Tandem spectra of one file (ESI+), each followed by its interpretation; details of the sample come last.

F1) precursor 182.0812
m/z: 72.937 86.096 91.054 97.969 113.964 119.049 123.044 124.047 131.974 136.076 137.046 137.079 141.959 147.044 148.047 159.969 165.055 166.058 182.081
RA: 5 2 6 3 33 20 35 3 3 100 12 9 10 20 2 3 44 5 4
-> [M+H]+ of C9H11NO3, probably Tyrosine, NC(Cc1ccc(O)cc1)C(=O)O. Estimated probability 0.88. RT 17 s.
Candidates for C9H11NO3 [M+H]+, with the chance of each: Tyrosine, NC(Cc1ccc(O)cc1)C(=O)O 88%; other 12%
Peaks: 91.054: C7H7+ benzyl/tropylium; 119.049: C8H7O+ loss of CH5NO2; 123.044: C7H7O2+ loss of C2H5NO; 136.076: C8H10NO+ tyrosine immonium; 147.044: C9H7O2+ loss of H2O + NH3; 165.055: C9H9O3+ loss of NH3; 182.081: precursor

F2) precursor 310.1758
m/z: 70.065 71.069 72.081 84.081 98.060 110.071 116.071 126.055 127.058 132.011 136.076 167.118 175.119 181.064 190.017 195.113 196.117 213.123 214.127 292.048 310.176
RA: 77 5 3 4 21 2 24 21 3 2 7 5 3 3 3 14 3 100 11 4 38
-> [M+H]+ of C15H23N3O4; probably Pro-Pro-Pro, O=C(O)C1CCCN1C(=O)C1CCCN1C(=O)C1CCCN1 or a near isomer. Estimated probability 0.77. RT 25 s.
Candidates for C15H23N3O4 [M+H]+, with the chance of each: Pro-Pro-Pro, O=C(O)C1CCCN1C(=O)C1CCCN1C(=O)C1CCCN1 77%; other 23%
Peaks: 70.065: C4H8N+; 84.081: C5H10N+; 98.060: C5H8NO+; 116.071: C5H10NO2+ loss of C10H14N2O2; 126.055: C6H8NO2+ loss of C9H16N2O2; 136.076: C8H10NO+ loss of C7H14N2O3; 167.118: C9H15N2O+ loss of C6H9NO3; 195.113: C10H15N2O2+ loss of C5H9NO2; 213.123: C10H17N2O3+ loss of C5H7NO; 310.176: precursor

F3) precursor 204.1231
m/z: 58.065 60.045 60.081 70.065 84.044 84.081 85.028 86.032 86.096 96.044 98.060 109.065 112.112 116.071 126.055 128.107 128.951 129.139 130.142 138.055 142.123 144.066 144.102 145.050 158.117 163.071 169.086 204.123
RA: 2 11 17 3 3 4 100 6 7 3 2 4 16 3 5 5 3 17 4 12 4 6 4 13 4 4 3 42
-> Composition C9H18NO4+; not identified further. This scan alone may not settle the call. Estimated probability 0.98. RT 29 s.
Peaks: 60.045: C2H6NO+ loss of C7H12O3; 60.081: C3H10N+ loss of C6H8O4; 85.028: C4H5O2+ loss of C5H13NO2; 86.096: C5H12N+ loss of C4H6O4; 112.112: C7H14N+ loss of C2H4O4; 126.055: C6H8NO2+ loss of C3H10O2; 128.107: C7H14NO+ loss of C2H4O3; 138.055: C7H8NO2+ loss of C2H10O2; 144.066: C6H10NO3+ loss of C3H8O; 144.102: C7H14NO2+ loss of C2H4O2; 145.050: C6H9O4+ loss of C3H9N; 204.123: precursor

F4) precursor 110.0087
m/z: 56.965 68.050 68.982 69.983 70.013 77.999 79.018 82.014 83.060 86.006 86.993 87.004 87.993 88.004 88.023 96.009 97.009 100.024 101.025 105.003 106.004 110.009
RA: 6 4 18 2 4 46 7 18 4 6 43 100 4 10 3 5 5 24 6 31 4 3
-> Probably not a sample metabolite as such: magnesium adduct ion, MgC3H4NO2+. Estimated probability 0.96. RT 37 s.

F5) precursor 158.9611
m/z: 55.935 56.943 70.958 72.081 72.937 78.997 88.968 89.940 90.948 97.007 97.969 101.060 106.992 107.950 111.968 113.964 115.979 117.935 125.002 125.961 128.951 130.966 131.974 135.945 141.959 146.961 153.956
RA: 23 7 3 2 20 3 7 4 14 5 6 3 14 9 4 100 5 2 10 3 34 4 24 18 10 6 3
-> Reads as inorganic or metal-containing ion. Estimated probability 0.80. RT 38 s.

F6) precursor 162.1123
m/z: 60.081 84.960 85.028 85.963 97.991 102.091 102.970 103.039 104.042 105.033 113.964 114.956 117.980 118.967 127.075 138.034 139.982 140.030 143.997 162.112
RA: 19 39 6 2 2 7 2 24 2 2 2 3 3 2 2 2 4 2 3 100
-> Composition C7H16NO3+; not identified further. Estimated probability 1.00. RT 39 s.
Peaks: 60.081: C3H10N+ loss of C4H6O3; 85.028: C4H5O2+ loss of C3H11NO; 102.091: C5H12NO+ loss of C2H4O2; 103.039: C4H7O3+ loss of C3H9N; 162.112: precursor

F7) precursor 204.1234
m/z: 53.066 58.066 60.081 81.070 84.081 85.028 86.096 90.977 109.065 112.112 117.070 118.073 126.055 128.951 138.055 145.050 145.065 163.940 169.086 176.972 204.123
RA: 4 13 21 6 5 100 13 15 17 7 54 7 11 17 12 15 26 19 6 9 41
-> Best ion formula, uncertain: C9H18NO4+. Estimated probability 0.90. RT 44 s.
Peaks: 58.066: C3H8N+ loss of C6H10O4; 60.081: C3H10N+ loss of C6H8O4; 81.070: C6H9+ loss of C3H9NO4; 84.081: C5H10N+ loss of C4H8O4; 85.028: C4H5O2+ loss of C5H13NO2; 86.096: C5H12N+ loss of C4H6O4; 109.065: C7H9O+ loss of C2H9NO3; 112.112: C7H14N+ loss of C2H4O4; 126.055: C6H8NO2+ loss of C3H10O2; 138.055: C7H8NO2+ loss of C2H10O2; 145.050: C6H9O4+ loss of C3H9N; 169.086: C9H13O3+ loss of H2O + NH3; 204.123: precursor

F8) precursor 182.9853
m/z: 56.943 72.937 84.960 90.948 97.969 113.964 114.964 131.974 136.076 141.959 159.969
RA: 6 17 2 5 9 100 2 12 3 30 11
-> Reads as inorganic or metal-containing ion. Estimated probability 0.80. RT 45 s.

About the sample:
Species: Mus sp.
Acquired on: Q Exactive
Material: small intestine lumen contents
Project: Mice GI lumen contents
